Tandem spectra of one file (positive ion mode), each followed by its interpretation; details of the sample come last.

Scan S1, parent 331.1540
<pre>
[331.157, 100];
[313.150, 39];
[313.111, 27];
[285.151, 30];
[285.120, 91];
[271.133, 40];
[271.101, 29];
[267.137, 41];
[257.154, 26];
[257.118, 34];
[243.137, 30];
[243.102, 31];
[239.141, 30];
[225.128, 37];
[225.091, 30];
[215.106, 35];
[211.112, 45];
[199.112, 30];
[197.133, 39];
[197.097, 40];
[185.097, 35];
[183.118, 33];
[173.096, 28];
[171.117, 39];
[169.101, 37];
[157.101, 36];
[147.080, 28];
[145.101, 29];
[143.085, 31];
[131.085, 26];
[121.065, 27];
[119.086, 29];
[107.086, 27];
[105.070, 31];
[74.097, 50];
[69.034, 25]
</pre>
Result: Ion C19H23O5+, likely [M+H]+ of C19H22O5; structure open. tR 282 s.
Peak assignments: 331.157 = precursor; 271.133 = C17H19O3+ (loss of C2H4O2); 257.154 = C17H21O2+ (loss of C2H2O3); 257.118 = C16H17O3+ (loss of C3H6O2); 243.102 = C15H15O3+ (loss of C4H8O2); 225.128 = C16H17O+; 225.091 = C15H13O2+; 211.112 = C15H15O+; 199.112 = C14H15O+; 197.133 = C15H17+; 197.097 = C14H13O+; 185.097 = C13H13O+; 183.118 = C14H15+; 173.096 = C12H13O+; 171.117 = C13H15+; 169.101 = C13H13+; 157.101 = C12H13+; 147.080 = C10H11O+; 145.101 = C11H13+; 143.085 = C11H11+; 131.085 = C10H11+; 121.065 = C8H9O+; 119.086 = C9H11+; 107.086 = C8H11+; 105.070 = C8H9+; 69.034 = C4H5O+

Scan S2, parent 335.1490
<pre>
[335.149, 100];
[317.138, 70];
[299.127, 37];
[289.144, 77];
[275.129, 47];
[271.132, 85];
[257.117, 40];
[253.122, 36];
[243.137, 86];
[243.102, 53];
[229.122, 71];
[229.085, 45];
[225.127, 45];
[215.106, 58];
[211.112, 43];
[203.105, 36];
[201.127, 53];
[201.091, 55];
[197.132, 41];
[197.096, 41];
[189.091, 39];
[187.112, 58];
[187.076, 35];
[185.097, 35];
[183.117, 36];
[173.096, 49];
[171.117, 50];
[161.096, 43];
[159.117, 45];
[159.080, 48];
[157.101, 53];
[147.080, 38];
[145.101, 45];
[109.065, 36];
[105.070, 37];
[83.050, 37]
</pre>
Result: Ion C18H23O6+, likely [M+H]+ of C18H22O6; structure open. tR 289 s.
Peak assignments: 335.149 = precursor; 317.138 = C18H21O5+ (loss of H2O); 289.144 = C17H21O4+ (loss of CH2O2); 275.129 = C16H19O4+ (loss of C2H4O2); 257.117 = C16H17O3+ (loss of C2H6O3); 243.102 = C15H15O3+ (loss of C3H8O3); 229.122 = C15H17O2+; 225.127 = C16H17O+; 215.106 = C14H15O2+; 211.112 = C15H15O+; 201.091 = C13H13O2+; 197.132 = C15H17+; 197.096 = C14H13O+; 189.091 = C12H13O2+; 187.112 = C13H15O+; 187.076 = C12H11O2+; 185.097 = C13H13O+; 183.117 = C14H15+; 173.096 = C12H13O+; 171.117 = C13H15+; 161.096 = C11H13O+; 159.117 = C12H15+; 159.080 = C11H11O+; 157.101 = C12H13+; 147.080 = C10H11O+; 145.101 = C11H13+; 109.065 = C7H9O+; 105.070 = C8H9+; 83.050 = C5H7O+

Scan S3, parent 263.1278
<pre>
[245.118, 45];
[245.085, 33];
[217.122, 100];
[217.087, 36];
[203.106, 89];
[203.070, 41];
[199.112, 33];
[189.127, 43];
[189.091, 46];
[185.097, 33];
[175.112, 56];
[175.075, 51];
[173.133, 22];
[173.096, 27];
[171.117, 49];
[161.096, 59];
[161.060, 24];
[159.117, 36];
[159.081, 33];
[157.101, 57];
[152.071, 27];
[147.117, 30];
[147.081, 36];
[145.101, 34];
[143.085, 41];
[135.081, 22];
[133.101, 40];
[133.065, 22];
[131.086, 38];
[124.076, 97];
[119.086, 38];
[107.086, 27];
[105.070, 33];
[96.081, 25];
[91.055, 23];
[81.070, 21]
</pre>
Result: Losses from the precursor: H2O to 245.118, CH2O2 to 217.122, C2H4O2 to 203.106, C2H2O3 to 189.127. Fragments with one fitting formula: 173.133 C13H17+, 173.096 C12H13O+, 159.117 C12H15+, 159.081 C11H11O+, 157.101 C12H13+, 147.117 C11H15+, 145.101 C11H13+, 135.081 C9H11O+, 133.101 C10H13+, 133.065 C9H9O+, 131.086 C10H11+, 124.076 C7H10NO+, 119.086 C9H11+, 107.086 C8H11+, 105.070 C8H9+, 96.081 C6H10N+, 91.055 C7H7+, 81.070 C6H9+. No formula scored well. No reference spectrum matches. tR 311 s.

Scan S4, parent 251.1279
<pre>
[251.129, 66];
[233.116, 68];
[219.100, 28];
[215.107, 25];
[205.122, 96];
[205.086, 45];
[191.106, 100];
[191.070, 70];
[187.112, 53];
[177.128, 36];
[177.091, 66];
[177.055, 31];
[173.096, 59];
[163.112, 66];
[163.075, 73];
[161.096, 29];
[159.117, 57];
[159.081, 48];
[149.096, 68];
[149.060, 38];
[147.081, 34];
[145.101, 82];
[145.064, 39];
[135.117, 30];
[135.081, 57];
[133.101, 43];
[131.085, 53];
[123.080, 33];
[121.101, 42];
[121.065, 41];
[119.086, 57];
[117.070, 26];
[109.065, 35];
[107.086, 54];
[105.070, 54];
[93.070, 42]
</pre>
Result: Ion C14H19O4+, likely [M+H]+ of C14H18O4; structure open. tR 295 s.
Peak assignments: 251.129 = precursor; 215.107 = C14H15O2+ (loss of 2 H2O); 205.122 = C13H17O2+ (loss of CH2O2); 205.086 = C12H13O3+ (loss of C2H6O); 191.106 = C12H15O2+ (loss of C2H4O2); 191.070 = C11H11O3+ (loss of C3H8O); 187.112 = C13H15O+ (loss of CH2O2 + H2O); 177.128 = C12H17O+ (loss of C2H2O3); 177.091 = C11H13O2+ (loss of C3H6O2); 177.055 = C10H9O3+ (loss of C4H10O); 173.096 = C12H13O+ (loss of C2H6O3); 163.112 = C11H15O+ (loss of C3H4O3); 163.075 = C10H11O2+ (loss of C4H8O2); 161.096 = C11H13O+ (loss of C3H6O3); 159.117 = C12H15+ (loss of C2H4O4); 159.081 = C11H11O+ (loss of C3H8O3); 149.096 = C10H13O+; 149.060 = C9H9O2+; 147.081 = C10H11O+; 145.101 = C11H13+; 145.064 = C10H9O+; 135.117 = C10H15+; 135.081 = C9H11O+; 133.101 = C10H13+; 131.085 = C10H11+; 123.080 = C8H11O+; 121.101 = C9H13+; 121.065 = C8H9O+; 119.086 = C9H11+; 117.070 = C9H9+; 109.065 = C7H9O+; 107.086 = C8H11+; 105.070 = C8H9+; 93.070 = C7H9+

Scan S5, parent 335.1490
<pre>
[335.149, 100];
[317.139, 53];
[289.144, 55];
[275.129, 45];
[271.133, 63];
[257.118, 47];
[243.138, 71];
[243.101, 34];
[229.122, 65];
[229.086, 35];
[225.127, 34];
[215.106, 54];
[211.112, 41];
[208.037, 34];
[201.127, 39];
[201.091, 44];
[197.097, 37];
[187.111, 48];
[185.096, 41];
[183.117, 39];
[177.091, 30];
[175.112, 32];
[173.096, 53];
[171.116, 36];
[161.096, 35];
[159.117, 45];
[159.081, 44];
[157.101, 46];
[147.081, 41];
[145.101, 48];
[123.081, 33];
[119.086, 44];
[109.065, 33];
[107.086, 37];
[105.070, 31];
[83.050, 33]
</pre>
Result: Ion C18H23O6+, likely [M+H]+ of C18H22O6; structure open. tR 297 s.
Peak assignments: 335.149 = precursor; 317.139 = C18H21O5+ (loss of H2O); 289.144 = C17H21O4+ (loss of CH2O2); 275.129 = C16H19O4+ (loss of C2H4O2); 271.133 = C17H19O3+ (loss of CH2O2 + H2O); 257.118 = C16H17O3+ (loss of C2H6O3); 243.138 = C16H19O2+ (loss of C2H4O4); 229.122 = C15H17O2+; 229.086 = C14H13O3+; 225.127 = C16H17O+; 211.112 = C15H15O+; 208.037 = C10H8O5+•; 201.091 = C13H13O2+; 197.097 = C14H13O+; 187.111 = C13H15O+; 185.096 = C13H13O+; 183.117 = C14H15+; 177.091 = C11H13O2+; 175.112 = C12H15O+; 173.096 = C12H13O+; 171.116 = C13H15+; 161.096 = C11H13O+; 159.117 = C12H15+; 159.081 = C11H11O+; 157.101 = C12H13+; 147.081 = C10H11O+; 145.101 = C11H13+; 123.081 = C8H11O+; 119.086 = C9H11+; 109.065 = C7H9O+; 107.086 = C8H11+; 105.070 = C8H9+; 83.050 = C5H7O+

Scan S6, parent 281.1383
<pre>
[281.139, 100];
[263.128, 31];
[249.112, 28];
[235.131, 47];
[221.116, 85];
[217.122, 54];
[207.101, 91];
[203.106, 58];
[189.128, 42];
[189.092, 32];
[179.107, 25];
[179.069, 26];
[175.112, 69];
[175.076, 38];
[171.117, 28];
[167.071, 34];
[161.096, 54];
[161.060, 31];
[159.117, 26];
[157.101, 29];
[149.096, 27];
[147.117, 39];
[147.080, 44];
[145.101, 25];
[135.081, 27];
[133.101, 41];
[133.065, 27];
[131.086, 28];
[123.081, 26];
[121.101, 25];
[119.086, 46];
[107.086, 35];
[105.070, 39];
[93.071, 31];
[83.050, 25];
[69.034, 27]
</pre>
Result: Ion C15H21O5+, likely [M+H]+ of C15H20O5; structure open. tR 319 s.
Peak assignments: 281.139 = precursor; 263.128 = C15H19O4+ (loss of H2O); 249.112 = C14H17O4+ (loss of CH4O); 217.122 = C14H17O2+ (loss of CH2O2 + H2O); 203.106 = C13H15O2+ (loss of C2H6O3); 189.128 = C13H17O+ (loss of C2H4O4); 189.092 = C12H13O2+ (loss of C3H8O3); 179.107 = C11H15O2+; 175.112 = C12H15O+; 175.076 = C11H11O2+; 171.117 = C13H15+; 167.071 = C9H11O3+; 161.096 = C11H13O+; 161.060 = C10H9O2+; 159.117 = C12H15+; 157.101 = C12H13+; 149.096 = C10H13O+; 147.117 = C11H15+; 147.080 = C10H11O+; 145.101 = C11H13+; 135.081 = C9H11O+; 133.101 = C10H13+; 133.065 = C9H9O+; 131.086 = C10H11+; 123.081 = C8H11O+; 121.101 = C9H13+; 119.086 = C9H11+; 107.086 = C8H11+; 105.070 = C8H9+; 93.071 = C7H9+; 83.050 = C5H7O+; 69.034 = C4H5O+

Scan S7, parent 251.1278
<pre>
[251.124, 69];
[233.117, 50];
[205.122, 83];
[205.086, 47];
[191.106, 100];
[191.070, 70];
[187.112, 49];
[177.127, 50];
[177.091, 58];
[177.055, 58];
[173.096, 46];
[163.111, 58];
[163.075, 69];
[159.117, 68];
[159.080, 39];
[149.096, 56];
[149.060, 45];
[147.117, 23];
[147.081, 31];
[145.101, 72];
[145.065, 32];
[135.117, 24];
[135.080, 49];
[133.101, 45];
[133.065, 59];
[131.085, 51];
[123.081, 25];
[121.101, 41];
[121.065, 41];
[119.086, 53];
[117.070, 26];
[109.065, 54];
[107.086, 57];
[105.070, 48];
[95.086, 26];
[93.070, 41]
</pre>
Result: Losses from the precursor: CH2O2 to 205.122, C2H4O2 to 191.106, C2H2O3 to 177.127, C5H8O4 to 119.086. Fragments with one fitting formula: 159.117 C12H15+, 149.096 C10H13O+, 147.117 C11H15+, 145.101 C11H13+, 145.065 C10H9O+, 135.117 C10H15+, 135.080 C9H11O+, 133.101 C10H13+, 131.085 C10H11+, 123.081 C8H11O+, 121.101 C9H13+, 121.065 C8H9O+, 119.086 C9H11+, 117.070 C9H9+, 109.065 C7H9O+, 107.086 C8H11+, 105.070 C8H9+, 95.086 C7H11+, 93.070 C7H9+. No formula scored well. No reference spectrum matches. tR 319 s.

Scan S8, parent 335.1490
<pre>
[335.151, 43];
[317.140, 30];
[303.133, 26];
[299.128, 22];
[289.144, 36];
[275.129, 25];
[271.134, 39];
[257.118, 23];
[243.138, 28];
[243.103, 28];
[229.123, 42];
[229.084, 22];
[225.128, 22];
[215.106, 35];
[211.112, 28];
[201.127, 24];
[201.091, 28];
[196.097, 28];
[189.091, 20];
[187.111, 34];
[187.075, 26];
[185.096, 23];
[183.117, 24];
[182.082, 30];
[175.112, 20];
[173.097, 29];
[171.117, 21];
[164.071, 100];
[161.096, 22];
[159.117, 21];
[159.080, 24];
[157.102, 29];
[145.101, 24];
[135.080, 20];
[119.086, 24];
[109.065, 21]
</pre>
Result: Ion C18H23O6+, likely [M+H]+ of C18H22O6; structure open. tR 284 s.
Peak assignments: 335.151 = precursor; 317.140 = C18H21O5+ (loss of H2O); 299.128 = C18H19O4+ (loss of 2 H2O); 289.144 = C17H21O4+ (loss of CH2O2); 275.129 = C16H19O4+ (loss of C2H4O2); 271.134 = C17H19O3+ (loss of CH2O2 + H2O); 257.118 = C16H17O3+ (loss of C2H6O3); 243.138 = C16H19O2+ (loss of C2H4O4); 243.103 = C15H15O3+ (loss of C3H8O3); 229.123 = C15H17O2+; 225.128 = C16H17O+; 215.106 = C14H15O2+; 211.112 = C15H15O+; 201.127 = C14H17O+; 201.091 = C13H13O2+; 189.091 = C12H13O2+; 187.111 = C13H15O+; 187.075 = C12H11O2+; 185.096 = C13H13O+; 183.117 = C14H15+; 175.112 = C12H15O+; 173.097 = C12H13O+; 171.117 = C13H15+; 161.096 = C11H13O+; 159.117 = C12H15+; 159.080 = C11H11O+; 157.102 = C12H13+; 145.101 = C11H13+; 135.080 = C9H11O+; 119.086 = C9H11+; 109.065 = C7H9O+

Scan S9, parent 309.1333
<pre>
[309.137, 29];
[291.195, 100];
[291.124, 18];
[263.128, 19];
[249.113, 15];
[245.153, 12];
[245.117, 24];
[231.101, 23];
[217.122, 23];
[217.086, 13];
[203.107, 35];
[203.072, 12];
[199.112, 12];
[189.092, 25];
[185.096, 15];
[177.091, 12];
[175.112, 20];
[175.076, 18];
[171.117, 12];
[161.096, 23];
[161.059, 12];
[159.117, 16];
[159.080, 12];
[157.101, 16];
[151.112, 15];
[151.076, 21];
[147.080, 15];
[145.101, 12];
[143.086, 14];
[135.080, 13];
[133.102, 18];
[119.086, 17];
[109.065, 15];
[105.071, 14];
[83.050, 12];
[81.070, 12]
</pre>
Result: Ion C16H21O6+, likely [M+H]+ of C16H20O6; structure open. tR 290 s.
Peak assignments: 309.137 = precursor; 291.124 = C16H19O5+ (loss of H2O); 263.128 = C15H19O4+ (loss of CH2O2); 249.113 = C14H17O4+ (loss of C2H4O2); 245.117 = C15H17O3+ (loss of CH2O2 + H2O); 231.101 = C14H15O3+ (loss of C2H6O3); 217.122 = C14H17O2+ (loss of C2H4O4); 217.086 = C13H13O3+ (loss of C3H8O3); 203.107 = C13H15O2+; 199.112 = C14H15O+; 189.092 = C12H13O2+; 185.096 = C13H13O+; 177.091 = C11H13O2+; 175.112 = C12H15O+; 175.076 = C11H11O2+; 171.117 = C13H15+; 161.096 = C11H13O+; 161.059 = C10H9O2+; 159.117 = C12H15+; 159.080 = C11H11O+; 157.101 = C12H13+; 151.112 = C10H15O+; 151.076 = C9H11O2+; 147.080 = C10H11O+; 145.101 = C11H13+; 143.086 = C11H11+; 135.080 = C9H11O+; 133.102 = C10H13+; 119.086 = C9H11+; 109.065 = C7H9O+; 105.071 = C8H9+; 83.050 = C5H7O+; 81.070 = C6H9+

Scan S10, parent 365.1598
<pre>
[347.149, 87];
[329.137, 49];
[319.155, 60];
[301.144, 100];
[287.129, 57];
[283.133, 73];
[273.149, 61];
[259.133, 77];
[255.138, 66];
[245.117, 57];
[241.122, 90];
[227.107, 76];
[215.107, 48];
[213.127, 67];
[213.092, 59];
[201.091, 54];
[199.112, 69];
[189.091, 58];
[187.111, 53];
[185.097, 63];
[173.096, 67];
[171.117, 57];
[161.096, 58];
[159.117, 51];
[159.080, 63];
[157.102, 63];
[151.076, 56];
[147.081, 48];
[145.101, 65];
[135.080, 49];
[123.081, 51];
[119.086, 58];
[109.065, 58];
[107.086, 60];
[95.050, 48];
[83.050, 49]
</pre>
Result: Ion C19H25O7+, likely [M+H]+ of C19H24O7; structure open. tR 298 s.
Peak assignments: 347.149 = C19H23O6+ (loss of H2O); 319.155 = C18H23O5+ (loss of CH2O2); 301.144 = C18H21O4+ (loss of CH2O2 + H2O); 287.129 = C17H19O4+ (loss of C2H6O3); 283.133 = C18H19O3+ (loss of CH6O4); 273.149 = C17H21O3+ (loss of C2H4O4); 259.133 = C16H19O3+; 255.138 = C17H19O2+; 245.117 = C15H17O3+; 241.122 = C16H17O2+; 227.107 = C15H15O2+; 215.107 = C14H15O2+; 213.127 = C15H17O+; 213.092 = C14H13O2+; 201.091 = C13H13O2+; 199.112 = C14H15O+; 189.091 = C12H13O2+; 187.111 = C13H15O+; 185.097 = C13H13O+; 173.096 = C12H13O+; 171.117 = C13H15+; 161.096 = C11H13O+; 159.117 = C12H15+; 159.080 = C11H11O+; 157.102 = C12H13+; 151.076 = C9H11O2+; 147.081 = C10H11O+; 145.101 = C11H13+; 135.080 = C9H11O+; 123.081 = C8H11O+; 119.086 = C9H11+; 109.065 = C7H9O+; 107.086 = C8H11+; 95.050 = C6H7O+; 83.050 = C5H7O+

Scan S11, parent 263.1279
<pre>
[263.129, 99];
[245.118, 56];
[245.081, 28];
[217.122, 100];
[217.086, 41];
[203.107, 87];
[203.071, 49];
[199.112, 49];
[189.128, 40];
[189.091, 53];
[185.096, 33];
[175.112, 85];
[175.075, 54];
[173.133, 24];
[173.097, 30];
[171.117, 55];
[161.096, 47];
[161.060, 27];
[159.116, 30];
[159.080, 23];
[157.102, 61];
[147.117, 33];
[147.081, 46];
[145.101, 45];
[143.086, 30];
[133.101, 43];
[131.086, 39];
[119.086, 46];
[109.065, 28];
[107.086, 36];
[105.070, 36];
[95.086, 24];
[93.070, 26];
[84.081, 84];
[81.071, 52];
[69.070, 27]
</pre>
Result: Losses from the precursor: H2O to 245.118, CH2O2 to 217.122, C2H4O2 to 203.107, CH2O2 + H2O to 199.112. Fragments with one fitting formula: 173.133 C13H17+, 171.117 C13H15+, 161.096 C11H13O+, 157.102 C12H13+, 147.117 C11H15+, 145.101 C11H13+, 143.086 C11H11+, 133.101 C10H13+, 131.086 C10H11+, 119.086 C9H11+, 109.065 C7H9O+, 107.086 C8H11+, 105.070 C8H9+, 95.086 C7H11+, 93.070 C7H9+, 84.081 C5H10N+, 81.071 C6H9+, 69.070 C5H9+. No formula scored well. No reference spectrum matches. tR 298 s.

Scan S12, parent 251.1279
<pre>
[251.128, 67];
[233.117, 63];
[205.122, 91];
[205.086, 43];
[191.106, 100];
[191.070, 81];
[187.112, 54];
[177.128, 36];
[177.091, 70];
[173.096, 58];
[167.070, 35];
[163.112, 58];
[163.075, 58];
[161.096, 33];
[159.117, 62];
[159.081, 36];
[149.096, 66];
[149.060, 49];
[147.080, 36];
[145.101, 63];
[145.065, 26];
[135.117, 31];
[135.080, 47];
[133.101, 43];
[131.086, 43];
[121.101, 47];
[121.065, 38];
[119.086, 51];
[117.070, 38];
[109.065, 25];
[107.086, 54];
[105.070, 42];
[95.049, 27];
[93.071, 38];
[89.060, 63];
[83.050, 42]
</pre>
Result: Ion C14H19O4+, likely [M+H]+ of C14H18O4; structure open. tR 288 s.
Peak assignments: 251.128 = precursor; 233.117 = C14H17O3+ (loss of H2O); 205.122 = C13H17O2+ (loss of CH2O2); 205.086 = C12H13O3+ (loss of C2H6O); 191.106 = C12H15O2+ (loss of C2H4O2); 191.070 = C11H11O3+ (loss of C3H8O); 187.112 = C13H15O+ (loss of CH2O2 + H2O); 177.128 = C12H17O+ (loss of C2H2O3); 177.091 = C11H13O2+ (loss of C3H6O2); 173.096 = C12H13O+ (loss of C2H6O3); 163.112 = C11H15O+ (loss of C3H4O3); 163.075 = C10H11O2+ (loss of C4H8O2); 161.096 = C11H13O+ (loss of C3H6O3); 159.117 = C12H15+ (loss of C2H4O4); 159.081 = C11H11O+ (loss of C3H8O3); 149.096 = C10H13O+; 149.060 = C9H9O2+; 147.080 = C10H11O+; 145.101 = C11H13+; 145.065 = C10H9O+; 135.117 = C10H15+; 135.080 = C9H11O+; 133.101 = C10H13+; 131.086 = C10H11+; 121.101 = C9H13+; 121.065 = C8H9O+; 119.086 = C9H11+; 117.070 = C9H9+; 109.065 = C7H9O+; 107.086 = C8H11+; 105.070 = C8H9+; 95.049 = C6H7O+; 93.071 = C7H9+; 83.050 = C5H7O+

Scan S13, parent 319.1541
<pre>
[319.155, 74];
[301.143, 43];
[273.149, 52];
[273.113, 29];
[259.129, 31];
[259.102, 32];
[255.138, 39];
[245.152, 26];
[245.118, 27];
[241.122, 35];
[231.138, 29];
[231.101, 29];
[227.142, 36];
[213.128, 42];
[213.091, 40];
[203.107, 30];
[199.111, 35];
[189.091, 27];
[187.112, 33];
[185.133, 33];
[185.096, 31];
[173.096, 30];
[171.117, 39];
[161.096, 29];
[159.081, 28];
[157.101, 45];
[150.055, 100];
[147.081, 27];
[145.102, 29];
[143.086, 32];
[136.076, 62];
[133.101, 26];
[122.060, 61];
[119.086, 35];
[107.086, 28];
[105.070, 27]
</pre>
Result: Composition C18H23O5+; not identified further. tR 312 s.
Peak assignments: 319.155 = precursor; 301.143 = C18H21O4+ (loss of H2O); 273.149 = C17H21O3+ (loss of CH2O2); 273.113 = C16H17O4+ (loss of C2H6O); 255.138 = C17H19O2+ (loss of CH2O2 + H2O); 245.118 = C15H17O3+ (loss of C3H6O2); 231.138 = C15H19O2+ (loss of C3H4O3); 213.128 = C15H17O+; 213.091 = C14H13O2+; 203.107 = C13H15O2+; 189.091 = C12H13O2+; 187.112 = C13H15O+; 185.133 = C14H17+; 185.096 = C13H13O+; 173.096 = C12H13O+; 171.117 = C13H15+; 161.096 = C11H13O+; 159.081 = C11H11O+; 157.101 = C12H13+; 147.081 = C10H11O+; 145.102 = C11H13+; 143.086 = C11H11+; 133.101 = C10H13+; 119.086 = C9H11+; 107.086 = C8H11+; 105.070 = C8H9+

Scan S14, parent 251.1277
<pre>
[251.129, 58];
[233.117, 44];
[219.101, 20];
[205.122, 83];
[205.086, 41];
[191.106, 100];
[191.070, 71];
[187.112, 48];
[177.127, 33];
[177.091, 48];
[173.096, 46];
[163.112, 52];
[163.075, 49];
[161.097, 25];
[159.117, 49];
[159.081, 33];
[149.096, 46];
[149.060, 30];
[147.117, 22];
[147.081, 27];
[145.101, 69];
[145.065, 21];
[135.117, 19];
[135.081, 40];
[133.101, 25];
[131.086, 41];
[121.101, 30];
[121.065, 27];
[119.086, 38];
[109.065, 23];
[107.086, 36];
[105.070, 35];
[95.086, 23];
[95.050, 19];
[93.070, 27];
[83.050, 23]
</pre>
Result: Ion C14H19O4+, likely [M+H]+ of C14H18O4; structure open. tR 306 s.
Peak assignments: 251.129 = precursor; 233.117 = C14H17O3+ (loss of H2O); 219.101 = C13H15O3+ (loss of CH4O); 205.122 = C13H17O2+ (loss of CH2O2); 205.086 = C12H13O3+ (loss of C2H6O); 191.106 = C12H15O2+ (loss of C2H4O2); 191.070 = C11H11O3+ (loss of C3H8O); 187.112 = C13H15O+ (loss of CH2O2 + H2O); 177.127 = C12H17O+ (loss of C2H2O3); 177.091 = C11H13O2+ (loss of C3H6O2); 173.096 = C12H13O+ (loss of C2H6O3); 163.112 = C11H15O+ (loss of C3H4O3); 163.075 = C10H11O2+ (loss of C4H8O2); 161.097 = C11H13O+ (loss of C3H6O3); 159.117 = C12H15+ (loss of C2H4O4); 159.081 = C11H11O+ (loss of C3H8O3); 149.096 = C10H13O+; 149.060 = C9H9O2+; 147.117 = C11H15+; 147.081 = C10H11O+; 145.101 = C11H13+; 145.065 = C10H9O+; 135.117 = C10H15+; 135.081 = C9H11O+; 133.101 = C10H13+; 131.086 = C10H11+; 121.101 = C9H13+; 121.065 = C8H9O+; 119.086 = C9H11+; 109.065 = C7H9O+; 107.086 = C8H11+; 105.070 = C8H9+; 95.086 = C7H11+; 95.050 = C6H7O+; 93.070 = C7H9+; 83.050 = C5H7O+

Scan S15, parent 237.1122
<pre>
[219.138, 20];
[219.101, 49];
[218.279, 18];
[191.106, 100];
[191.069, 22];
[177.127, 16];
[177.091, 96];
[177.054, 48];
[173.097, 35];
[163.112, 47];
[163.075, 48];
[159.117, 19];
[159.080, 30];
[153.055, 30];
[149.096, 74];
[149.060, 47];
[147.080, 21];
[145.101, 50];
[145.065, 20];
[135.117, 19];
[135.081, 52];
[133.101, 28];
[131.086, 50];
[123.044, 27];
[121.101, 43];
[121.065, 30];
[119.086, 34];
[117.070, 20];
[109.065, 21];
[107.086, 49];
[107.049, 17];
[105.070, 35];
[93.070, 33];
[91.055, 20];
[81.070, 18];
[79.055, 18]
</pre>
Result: Losses from the precursor: H2O to 219.101, CH2O2 to 191.106, C2H4O2 to 177.091, C2H2O3 to 163.112. Fragments with one fitting formula: 163.112 C11H15O+, 159.080 C11H11O+, 153.055 C8H9O3+, 149.096 C10H13O+, 145.101 C11H13+, 145.065 C10H9O+, 135.117 C10H15+, 135.081 C9H11O+, 133.101 C10H13+, 131.086 C10H11+, 123.044 C7H7O2+, 121.101 C9H13+, 121.065 C8H9O+, 119.086 C9H11+, 117.070 C9H9+, 109.065 C7H9O+, 107.086 C8H11+, 107.049 C7H7O+, 105.070 C8H9+, 93.070 C7H9+, 91.055 C7H7+, 81.070 C6H9+, 79.055 C6H7+. No formula scored well. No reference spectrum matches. tR 274 s.

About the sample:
Source given for the study: environmental samples
Acquired on: Q Exactive HF
Preparation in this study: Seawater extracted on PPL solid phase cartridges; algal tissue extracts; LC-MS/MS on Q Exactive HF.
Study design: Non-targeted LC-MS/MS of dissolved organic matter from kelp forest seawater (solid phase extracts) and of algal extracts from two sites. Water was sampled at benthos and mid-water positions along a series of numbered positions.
Sample metadata: water position: Benthos; setting: kelp forest site 1; extract: PPL solid phase extraction; material: seawater dissolved organic matter
Data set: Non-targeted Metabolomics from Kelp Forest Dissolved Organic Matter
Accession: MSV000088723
